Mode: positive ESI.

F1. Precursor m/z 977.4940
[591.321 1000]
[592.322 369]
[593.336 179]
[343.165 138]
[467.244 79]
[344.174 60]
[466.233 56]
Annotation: Tentative composition C48H81O16S2+. This scan alone may not settle the call. Confidence 0.60. Elutes at 4.1 min.

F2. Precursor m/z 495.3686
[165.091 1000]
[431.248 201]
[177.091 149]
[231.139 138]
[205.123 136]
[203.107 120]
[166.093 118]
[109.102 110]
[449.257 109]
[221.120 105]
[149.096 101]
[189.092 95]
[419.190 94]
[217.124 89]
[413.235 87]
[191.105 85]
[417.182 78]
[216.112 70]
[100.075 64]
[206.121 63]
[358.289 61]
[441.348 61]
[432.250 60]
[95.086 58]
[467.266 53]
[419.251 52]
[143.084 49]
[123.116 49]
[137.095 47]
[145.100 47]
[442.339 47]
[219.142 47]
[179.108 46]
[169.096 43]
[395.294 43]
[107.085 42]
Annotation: Ion formula C29H51O6+; adduct and structure open. This scan alone may not settle the call. Confidence 0.92. Elutes at 6.0 min.

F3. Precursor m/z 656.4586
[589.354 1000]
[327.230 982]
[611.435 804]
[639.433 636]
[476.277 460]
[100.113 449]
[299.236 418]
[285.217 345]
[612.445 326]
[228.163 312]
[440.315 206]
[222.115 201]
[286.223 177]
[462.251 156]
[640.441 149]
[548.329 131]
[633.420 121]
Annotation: Precursor loses NH3 to 639.433. Fragments with one fitting formula: 100.113 C6H14N+. Elutes at 7.7 min.

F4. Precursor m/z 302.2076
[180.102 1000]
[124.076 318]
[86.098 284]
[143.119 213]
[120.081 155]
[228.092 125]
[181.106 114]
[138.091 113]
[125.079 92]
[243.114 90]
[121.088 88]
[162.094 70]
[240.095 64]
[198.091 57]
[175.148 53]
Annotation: Ion formula C14H28N3O4+; adduct and structure open. This scan alone may not settle the call. Elutes at 3.1 min.

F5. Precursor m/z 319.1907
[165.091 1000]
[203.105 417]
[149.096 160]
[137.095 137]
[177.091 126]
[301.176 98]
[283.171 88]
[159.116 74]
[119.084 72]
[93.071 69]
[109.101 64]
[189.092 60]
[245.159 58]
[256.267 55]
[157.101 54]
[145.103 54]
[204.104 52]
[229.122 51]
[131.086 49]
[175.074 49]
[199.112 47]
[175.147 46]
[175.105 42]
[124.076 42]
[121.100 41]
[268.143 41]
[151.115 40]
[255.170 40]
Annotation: Likely formula C19H26O4 ([M+H]+, ion C19H27O4+). Confidence 0.81. Elutes at 5.2 min.
Ranked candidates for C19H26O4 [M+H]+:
  Cc1c(C)c2c(c(C)c1O)C=CC(C)(CCCC(C)C(=O)O)O2 (in silico), p=12%
  not listed, p=88%

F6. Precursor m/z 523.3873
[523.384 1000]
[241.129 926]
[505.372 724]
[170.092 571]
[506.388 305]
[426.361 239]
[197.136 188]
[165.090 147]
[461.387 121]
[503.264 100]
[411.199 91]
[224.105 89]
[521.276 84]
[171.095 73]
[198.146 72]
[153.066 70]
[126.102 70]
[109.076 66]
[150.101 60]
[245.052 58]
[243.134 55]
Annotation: Fragments with one fitting formula: 153.066 C7H9N2O2+, 126.102 C6H12N3+, 109.076 C6H9N2+. Elutes at 5.3 min.

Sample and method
Organism: Acinonyx jubatus
Mass spectrometer: maXis
Material: feces
Time: day 6 of diet change
Health: healthy
Title: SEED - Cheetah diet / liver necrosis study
